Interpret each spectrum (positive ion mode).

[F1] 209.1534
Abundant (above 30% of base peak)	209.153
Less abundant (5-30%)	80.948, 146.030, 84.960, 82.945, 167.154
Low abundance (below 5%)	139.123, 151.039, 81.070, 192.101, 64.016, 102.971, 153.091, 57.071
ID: Best ion formula, uncertain: C13H21O2+. A better scan would help confirm this. Retention time: 320 s.

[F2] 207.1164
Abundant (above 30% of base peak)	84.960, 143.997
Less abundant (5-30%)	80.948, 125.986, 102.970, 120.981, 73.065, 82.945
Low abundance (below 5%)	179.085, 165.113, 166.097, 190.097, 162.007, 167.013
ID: Ion formula C16H15+; adduct and structure open. A better scan would help confirm this. Much of the strong signal is not assigned to this ion. Retention time: 325 s.

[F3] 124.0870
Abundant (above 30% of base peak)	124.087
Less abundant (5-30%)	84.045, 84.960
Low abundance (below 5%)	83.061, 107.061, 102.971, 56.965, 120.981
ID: Best ion formula, uncertain: C6H10N3+. Retention time: 327 s.

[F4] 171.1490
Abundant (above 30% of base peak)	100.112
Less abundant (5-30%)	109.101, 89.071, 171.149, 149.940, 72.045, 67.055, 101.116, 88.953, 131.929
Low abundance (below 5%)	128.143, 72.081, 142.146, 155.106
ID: C9H19N2O+; most likely C9H18N2O as [M+H]+. No structure assigned. Retention time: 317 s.
Fragment ions: 171.149 C9H19N2O+ precursor; 128.143 C8H18N+ (loss of HNCO); 109.101 C8H13+ (loss of CH6N2O); 100.112 C6H14N+ (loss of C3H5NO); 89.071 C3H9N2O+ (loss of C6H10); 72.081 C4H10N+ (loss of C5H9NO); 72.045 C3H6NO+ (loss of C6H13N); 67.055 C5H7+ (loss of C4H12N2O)
Chance of each structure for C9H18N2O [M+H]+: 0.21 2-amino-N-cyclohexylpropanamide, CC(N)C(=O)NC1CCCCC1; 0.79 none of these

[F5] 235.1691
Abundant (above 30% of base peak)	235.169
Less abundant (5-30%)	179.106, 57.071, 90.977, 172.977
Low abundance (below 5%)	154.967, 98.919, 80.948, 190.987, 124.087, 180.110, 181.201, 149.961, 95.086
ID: Likely 3,5-Ditert-butyl-4-hydroxybenzaldehyde, CC(C)(C)c1cc(C=O)cc(C(C)(C)C)c1O (C15H22O2, [M+H]+). Retention time: 324 s.
Fragment ions: 235.169 C15H23O2+ precursor; 179.106 C11H15O2+ from *c1cc(C=O)cc(C(C)(C)C)c1O; 95.086 C7H11+ (loss of C8H12O2); 57.071 C4H9+ from *C(C)(C)C
Chance of each structure for C15H22O2 [M+H]+: 0.85 3,5-Ditert-butyl-4-hydroxybenzaldehyde, CC(C)(C)c1cc(C=O)cc(C(C)(C)C)c1O; 0.08 3,5-Di-tert-butylsalicylaldehyde, CC(C)(C)c1cc(C=O)c(O)c(C(C)(C)C)c1; 0.07 none of these

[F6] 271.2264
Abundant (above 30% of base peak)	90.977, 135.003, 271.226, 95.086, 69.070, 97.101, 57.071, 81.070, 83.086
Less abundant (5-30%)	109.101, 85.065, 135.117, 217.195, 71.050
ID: Best ion formula, uncertain: C16H31O3+. A better scan would help confirm this. Retention time: 324 s.
Fragment ions: 271.226 C16H31O3+ precursor; 217.195 C16H25+ (loss of 3 H2O); 135.117 C10H15+ (loss of C6H16O3); 109.101 C8H13+ (loss of C8H18O3); 97.101 C7H13+ (loss of C9H18O3); 95.086 C7H11+ (loss of C9H20O3); 85.065 C5H9O+ (loss of C11H22O2); 83.086 C6H11+ (loss of C10H20O3); 81.070 C6H9+ (loss of C10H22O3); 71.050 C4H7O+; 69.070 C5H9+; 57.071 C4H9+

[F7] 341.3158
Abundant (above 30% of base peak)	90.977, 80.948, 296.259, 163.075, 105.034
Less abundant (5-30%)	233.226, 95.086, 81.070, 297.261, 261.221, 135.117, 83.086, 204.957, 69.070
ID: Best ion formula, uncertain: C20H41N2O2+. This ion alone may not settle the call. Much of the strong signal is not assigned to this ion. Retention time: 326 s.

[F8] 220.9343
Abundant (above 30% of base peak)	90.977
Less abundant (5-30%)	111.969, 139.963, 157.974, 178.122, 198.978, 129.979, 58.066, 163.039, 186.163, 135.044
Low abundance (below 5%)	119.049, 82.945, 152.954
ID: Reads as inorganic or metal-containing ion. Retention time: 325 s.

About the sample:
Organism or sample type: Homo sapiens
Instrument: Q Exactive
Material: blood plasma
Data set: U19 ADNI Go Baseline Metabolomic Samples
